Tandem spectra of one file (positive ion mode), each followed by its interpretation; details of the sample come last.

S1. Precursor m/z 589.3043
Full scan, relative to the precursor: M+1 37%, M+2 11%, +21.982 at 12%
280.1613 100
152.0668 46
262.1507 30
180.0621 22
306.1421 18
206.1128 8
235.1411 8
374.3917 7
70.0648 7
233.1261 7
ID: Low-mass fragments fit 70.0648 C4H8N+. No formula scored well. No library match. tR 1019 s. Collision energy 50.

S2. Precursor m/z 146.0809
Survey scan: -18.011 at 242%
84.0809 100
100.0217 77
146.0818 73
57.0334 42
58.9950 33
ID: Composition C6H12NO3+; not identified further. This scan alone may not settle the call. (p = 0.96). tR 961 s. Collision energy 50.
Fragment ions: 146.0818: precursor; 84.0809: C5H10N+ loss of CH2O3; 57.0334: C3H5O+ loss of C3H7NO2

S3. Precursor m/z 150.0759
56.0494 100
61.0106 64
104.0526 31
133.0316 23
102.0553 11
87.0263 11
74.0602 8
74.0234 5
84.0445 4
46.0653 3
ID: Ion C5H12NO4+, likely [M+H]+ of C5H11NO4; structure open. Much of the strong signal is not assigned to this ion. The spectrum may be mixed. tR 960 s. Collision energy 50.

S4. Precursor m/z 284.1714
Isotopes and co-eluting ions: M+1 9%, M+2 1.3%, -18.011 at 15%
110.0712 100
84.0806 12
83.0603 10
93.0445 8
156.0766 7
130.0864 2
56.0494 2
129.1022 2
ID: [M+H]+ of C12H21N5O3; a weak lead is Histidinyl-Lysine, NCCCCC(NC(=O)C(N)Cc1c[nH]cn1)C(=O)O or something close to it. Likely class: Carboxylic acids and derivatives. (p = 0.51). tR 969 s. Collision energy 50.
Ranked candidates for C12H21N5O3 [M+H]+: Histidinyl-Lysine, NCCCCC(NC(=O)C(N)Cc1c[nH]cn1)C(=O)O (33%); lysylhistidine, NCCCCC(N)C(=O)NC(Cc1cnc[nH]1)C(=O)O (14%); none of these (53%)
Fragment ions: 156.0766: C6H10N3O2+; 110.0712: C5H8N3+; 93.0445: C5H5N2+; 84.0806: C5H10N+; 83.0603: C4H7N2+

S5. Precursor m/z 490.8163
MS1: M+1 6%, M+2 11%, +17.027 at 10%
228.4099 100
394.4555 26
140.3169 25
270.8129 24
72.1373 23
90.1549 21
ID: Reads as inorganic or metal-containing ion. This scan alone may not settle the call. (p = 0.78). tR 1081 s. Collision energy 50.

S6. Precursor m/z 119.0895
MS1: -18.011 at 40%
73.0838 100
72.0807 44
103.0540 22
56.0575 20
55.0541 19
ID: Mass differences fit CH2O2 to 73.0838. No formula scored well. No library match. tR 995 s. Collision energy 50.

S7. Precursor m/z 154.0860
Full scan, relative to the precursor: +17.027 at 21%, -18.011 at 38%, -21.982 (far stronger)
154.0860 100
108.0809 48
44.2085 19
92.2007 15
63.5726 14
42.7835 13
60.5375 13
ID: Composition C8H12NO2+; not identified further. This scan alone may not settle the call. tR 960 s. Collision energy 50.

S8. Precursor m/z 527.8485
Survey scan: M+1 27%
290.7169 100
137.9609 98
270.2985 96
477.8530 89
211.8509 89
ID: Reads as inorganic or metal-containing ion. (p = 0.65). tR 1083 s. Collision energy 50.

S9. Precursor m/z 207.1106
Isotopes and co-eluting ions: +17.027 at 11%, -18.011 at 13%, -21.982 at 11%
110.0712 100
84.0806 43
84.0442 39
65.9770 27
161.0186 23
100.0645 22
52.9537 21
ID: Low-mass fragments fit 84.0806 C5H10N+, 84.0442 C4H6NO+. Commonly read as 84.0806 (lysine or pipecolate immonium), 84.0442 (glutamate or glutamine fragment), though other structures fit. No formula scored well. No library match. tR 1002 s. Collision energy 50.

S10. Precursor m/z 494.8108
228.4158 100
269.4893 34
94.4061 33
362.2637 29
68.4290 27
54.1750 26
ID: Reads as inorganic or metal-containing ion. This scan alone may not settle the call. (p = 0.78). tR 1089 s. Collision energy 50.

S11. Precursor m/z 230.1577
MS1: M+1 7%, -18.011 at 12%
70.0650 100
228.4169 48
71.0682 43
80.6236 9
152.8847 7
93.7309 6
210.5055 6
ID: Composition C11H21N2O3+; not identified further. The selected precursor is its M+1 isotope peak. (p = 0.94). tR 1094 s. Collision energy 50.

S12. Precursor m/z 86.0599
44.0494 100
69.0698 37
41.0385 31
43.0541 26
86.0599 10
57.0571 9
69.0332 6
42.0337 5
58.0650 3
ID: Ion C4H8NO+, likely [M+H]+ of C4H7NO; structure open. (p = 0.90) The spectrum may be mixed. tR 1031 s. Collision energy 50.
Ranked candidates for C4H7NO [M+H]+: pyrrolidin-3-one, O=C1CCNC1 (10%); 2-methylazetidin-3-one, CC1NCC1=O (3%); none of these (87%)
Fragment ions: 86.0599: precursor; 69.0332: C4H5O+ loss of NH3; 44.0494: C2H6N+ loss of C2H2O; 43.0541: C3H7+ loss of HNCO; 42.0337: C2H4N+ loss of C2H4O; 41.0385: C3H5+ loss of CH3NO

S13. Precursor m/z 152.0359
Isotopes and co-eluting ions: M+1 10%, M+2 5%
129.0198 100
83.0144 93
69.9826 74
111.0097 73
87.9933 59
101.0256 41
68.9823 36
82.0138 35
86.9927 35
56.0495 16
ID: Low-mass fragments fit 56.0495 C3H6N+. No formula scored well. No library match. tR 1000 s. Collision energy 50.

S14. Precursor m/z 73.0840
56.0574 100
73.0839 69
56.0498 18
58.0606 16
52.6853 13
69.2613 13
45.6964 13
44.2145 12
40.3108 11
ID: Composition C4H10N+; not identified further. The selected precursor is its M+1 isotope peak. tR 961 s. Collision energy 50.

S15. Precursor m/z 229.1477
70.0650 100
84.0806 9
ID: Low-mass fragments fit 84.0806 C5H10N+, 70.0650 C4H8N+. Commonly read as 70.0650 (proline immonium), though other structures fit. Candidate ion formulas, none certain: C10H21N4S+ (87% of fragment height). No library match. The spectrum may be mixed. tR 980 s. Collision energy 50.

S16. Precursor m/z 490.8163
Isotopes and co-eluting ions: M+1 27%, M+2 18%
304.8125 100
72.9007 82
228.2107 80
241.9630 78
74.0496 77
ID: Reads as inorganic or metal-containing ion. (p = 0.65). tR 1063 s. Collision energy 50.

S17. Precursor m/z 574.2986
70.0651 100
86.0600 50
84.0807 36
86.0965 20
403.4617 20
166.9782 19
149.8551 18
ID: Low-mass fragments fit 86.0965 C5H12N+, 86.0600 C4H8NO+, 84.0807 C5H10N+, 70.0651 C4H8N+. Commonly read as 86.0965 (leucine or isoleucine immonium), 84.0807 (lysine or pipecolate immonium), 70.0651 (proline immonium), though other structures fit. No formula scored well. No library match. The spectrum may be mixed. tR 964 s. Collision energy 50.

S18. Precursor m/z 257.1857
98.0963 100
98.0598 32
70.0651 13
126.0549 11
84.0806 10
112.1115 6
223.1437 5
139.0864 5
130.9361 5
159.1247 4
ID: Ion formula probably C13H25N2O3+. (p = 0.83) The spectrum may be mixed. tR 1032 s. Collision energy 50.
Fragment ions: 223.1437: C12H19N2O2+ loss of CH6O; 139.0864: C7H11N2O+; 126.0549: C6H8NO2+; 112.1115: C7H14N+; 98.0963: C6H12N+; 98.0598: C5H8NO+; 84.0806: C5H10N+; 70.0651: C4H8N+

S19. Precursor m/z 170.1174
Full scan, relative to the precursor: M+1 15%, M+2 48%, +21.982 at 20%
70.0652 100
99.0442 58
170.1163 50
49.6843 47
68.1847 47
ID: Ion C9H16NO2+, likely [M+H]+ of C9H15NO2; structure open. (p = 0.84). tR 1069 s. Collision energy 50.
Ranked candidates for C9H15NO2 [M+H]+: 2-methyl-4-pyrrolidin-1-ylbut-2-enoic acid, CC(=CCN1CCCC1)C(=O)O (32%); none of these (68%)
Fragment ions: 170.1163: precursor; 99.0442: C5H7O2+ loss of C4H9N; 70.0652: C4H8N+

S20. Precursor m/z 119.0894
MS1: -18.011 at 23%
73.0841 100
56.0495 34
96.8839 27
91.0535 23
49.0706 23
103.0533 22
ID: Mass differences fit CH2O2 to 73.0841. No formula scored well. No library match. tR 1059 s. Collision energy 50.

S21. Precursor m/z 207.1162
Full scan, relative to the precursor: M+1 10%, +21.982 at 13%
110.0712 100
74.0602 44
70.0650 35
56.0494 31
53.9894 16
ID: Ion formula probably C8H19N2O2S+. Another ion of the same compound would help confirm this. tR 1013 s. Collision energy 50.

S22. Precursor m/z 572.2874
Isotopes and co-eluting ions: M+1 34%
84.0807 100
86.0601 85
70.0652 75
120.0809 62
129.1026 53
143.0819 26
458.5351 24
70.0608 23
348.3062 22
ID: Low-mass fragments fit 120.0809 C8H10N+, 86.0601 C4H8NO+, 84.0807 C5H10N+, 70.0652 C4H8N+. Commonly read as 120.0809 (phenylalanine immonium), 84.0807 (lysine or pipecolate immonium), 70.0652 (proline immonium), though other structures fit. No formula scored well. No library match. tR 967 s. Collision energy 50.

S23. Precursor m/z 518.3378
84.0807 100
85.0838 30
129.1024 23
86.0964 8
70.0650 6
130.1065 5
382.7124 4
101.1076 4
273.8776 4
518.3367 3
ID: Ion C23H45N6O7+, likely [M+H]+ of C23H44N6O7; structure open. Likely class: Polypeptides. The selected precursor is its M+1 isotope peak. (p = 0.90). tR 958 s. Collision energy 50.

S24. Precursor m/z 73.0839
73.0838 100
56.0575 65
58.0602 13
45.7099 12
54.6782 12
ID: Composition C4H10N+; not identified further. The selected precursor is its M+1 isotope peak. tR 1058 s. Collision energy 50.

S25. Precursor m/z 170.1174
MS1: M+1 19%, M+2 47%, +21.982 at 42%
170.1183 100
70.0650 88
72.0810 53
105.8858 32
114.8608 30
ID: Ion C9H16NO2+, likely [M+H]+ of C9H15NO2; structure open. (p = 0.72). tR 986 s. Collision energy 50.
Fragment ions: 170.1183: precursor; 72.0810: C4H10N+ loss of C5H6O2; 70.0650: C4H8N+

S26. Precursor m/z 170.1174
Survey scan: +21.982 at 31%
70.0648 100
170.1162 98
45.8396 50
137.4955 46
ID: Ion C9H16NO2+, likely [M+H]+ of C9H15NO2; structure open. This scan alone may not settle the call. (p = 0.88). tR 960 s. Collision energy 50.
Fragment ions: 170.1162: precursor; 70.0648: C4H8N+

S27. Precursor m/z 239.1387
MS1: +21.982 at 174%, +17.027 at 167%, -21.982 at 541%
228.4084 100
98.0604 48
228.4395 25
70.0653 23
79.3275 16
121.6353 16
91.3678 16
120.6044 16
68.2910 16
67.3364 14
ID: Ion C12H19N2O3+, likely [M+H]+ of C12H18N2O3; structure open. Much of the strong signal is not assigned to this ion. tR 961 s. Collision energy 50.

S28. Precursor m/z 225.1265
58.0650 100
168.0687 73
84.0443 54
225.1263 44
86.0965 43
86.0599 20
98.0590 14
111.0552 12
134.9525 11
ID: Composition C8H21N2O3S+; not identified further. Likely class: Organic sulfonic acids and derivatives. This scan alone may not settle the call. (p = 0.98) The spectrum may be mixed. tR 1021 s. Collision energy 50.
Ranked candidates for C8H21N2O3S [M]+: 3-aminopropyl-dimethyl-(3-sulfopropyl)azanium, C[N+](C)(CCCN)CCCS(=O)(=O)O (30%); none of these (70%)
Fragment ions: 225.1263: precursor; 168.0687: C5H14NO3S+ loss of C3H7N; 111.0552: C5H7N2O+; 98.0590: C5H8NO+; 86.0965: C5H12N+; 86.0599: C4H8NO+; 84.0443: C4H6NO+; 58.0650: C3H8N+

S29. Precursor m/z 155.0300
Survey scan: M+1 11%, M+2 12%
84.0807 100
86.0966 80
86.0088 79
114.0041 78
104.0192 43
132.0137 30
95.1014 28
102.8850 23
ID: No formula scored well. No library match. tR 1002 s. Collision energy 50.

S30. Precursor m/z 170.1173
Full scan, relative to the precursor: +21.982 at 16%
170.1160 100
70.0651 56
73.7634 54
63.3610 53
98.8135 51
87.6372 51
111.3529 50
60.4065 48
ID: Composition C9H16NO2+; not identified further. This scan alone may not settle the call. Much of the strong signal is not assigned to this ion. tR 1085 s. Collision energy 50.

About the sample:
MS platform: Thermo Orbitrap Exploris 240
This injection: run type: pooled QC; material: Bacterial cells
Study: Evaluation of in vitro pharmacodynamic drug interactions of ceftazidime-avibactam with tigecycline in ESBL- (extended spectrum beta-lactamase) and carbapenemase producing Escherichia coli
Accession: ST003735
